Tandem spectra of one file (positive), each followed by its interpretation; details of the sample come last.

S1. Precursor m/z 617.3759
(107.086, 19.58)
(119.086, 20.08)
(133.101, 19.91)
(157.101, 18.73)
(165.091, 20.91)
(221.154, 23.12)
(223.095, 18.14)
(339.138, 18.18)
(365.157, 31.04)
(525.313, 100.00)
Fragments with one fitting formula: 157.101 C12H13+, 133.101 C10H13+, 119.086 C9H11+, 107.086 C8H11+. tR 598 s.

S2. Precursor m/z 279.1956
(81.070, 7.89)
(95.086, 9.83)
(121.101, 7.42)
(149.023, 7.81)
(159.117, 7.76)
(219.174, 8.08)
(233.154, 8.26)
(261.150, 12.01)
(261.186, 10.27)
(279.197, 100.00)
The ion is C17H27O3+. tR 597 s.
Peak assignments: 279.197: C17H27O3+ (precursor) | 261.186: C17H25O2+ (H2O lost) | 233.154: C15H21O2+ (C2H6O lost) | 219.174: C15H23O+ (C2H4O2 lost) | 159.117: C12H15+ | 121.101: C9H13+ | 95.086: C7H11+ | 81.070: C6H9+

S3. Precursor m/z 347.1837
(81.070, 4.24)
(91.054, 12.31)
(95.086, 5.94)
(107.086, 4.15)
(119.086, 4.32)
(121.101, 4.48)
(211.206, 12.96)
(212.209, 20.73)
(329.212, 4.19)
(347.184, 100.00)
Ion formula probably C18H28NaO5+. tR 601 s.
Peak assignments: 347.184: C18H28NaO5+ (precursor) | 211.206: C14H27O+ | 121.101: C9H13+ | 119.086: C9H11+ | 107.086: C8H11+ | 95.086: C7H11+ | 91.054: C7H7+ | 81.070: C6H9+

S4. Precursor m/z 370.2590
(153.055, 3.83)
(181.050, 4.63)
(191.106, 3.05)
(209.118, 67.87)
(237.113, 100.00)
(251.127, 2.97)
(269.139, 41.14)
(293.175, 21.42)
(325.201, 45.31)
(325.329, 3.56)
Ion formula probably C20H36NO5+. tR 606 s.
Peak assignments: 325.201: C18H29O5+ (C2H7N lost) | 293.175: C17H25O4+ (C3H11NO lost) | 269.139: C14H21O5+ | 209.118: C12H17O3+ | 181.050: C9H9O4+

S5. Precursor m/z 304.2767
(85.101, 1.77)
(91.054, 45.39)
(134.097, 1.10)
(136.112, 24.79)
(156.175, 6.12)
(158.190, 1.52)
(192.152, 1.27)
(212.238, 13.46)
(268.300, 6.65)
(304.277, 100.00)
Ion formula probably C18H39ClN+. tR 610 s.

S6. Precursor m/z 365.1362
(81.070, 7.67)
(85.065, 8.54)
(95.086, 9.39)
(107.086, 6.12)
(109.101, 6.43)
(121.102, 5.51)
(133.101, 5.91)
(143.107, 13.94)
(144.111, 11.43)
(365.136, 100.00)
Ion C20H22NaO5+, likely [M+Na]+ of C20H22O5; structure open. This scan alone may not settle the call. tR 629 s.
Peak assignments: 365.136: C20H22NaO5+ (precursor) | 143.107: C8H15O2+ | 133.101: C10H13+ | 121.102: C9H13+ | 109.101: C8H13+ | 107.086: C8H11+ | 95.086: C7H11+ | 85.065: C5H9O+ | 81.070: C6H9+

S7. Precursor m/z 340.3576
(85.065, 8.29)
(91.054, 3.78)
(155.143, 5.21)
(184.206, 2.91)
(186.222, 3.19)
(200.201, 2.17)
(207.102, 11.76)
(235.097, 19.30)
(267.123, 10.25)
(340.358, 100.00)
The ion is C22H46NO+. This scan alone may not settle the call. tR 616 s.

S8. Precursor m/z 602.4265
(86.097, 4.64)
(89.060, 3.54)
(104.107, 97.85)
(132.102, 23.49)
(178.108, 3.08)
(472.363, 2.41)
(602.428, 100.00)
Tentative formulas, best first: C32H60NO9+, score 0.82. Fragments with one fitting formula: 132.102 C6H14NO2+, 104.107 C5H14NO+. Often a marker: 104.107 (choline); isomers are possible. tR 599 s.

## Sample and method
Source given for the study: environmental samples
Mass spectrometer: Q Exactive
Material: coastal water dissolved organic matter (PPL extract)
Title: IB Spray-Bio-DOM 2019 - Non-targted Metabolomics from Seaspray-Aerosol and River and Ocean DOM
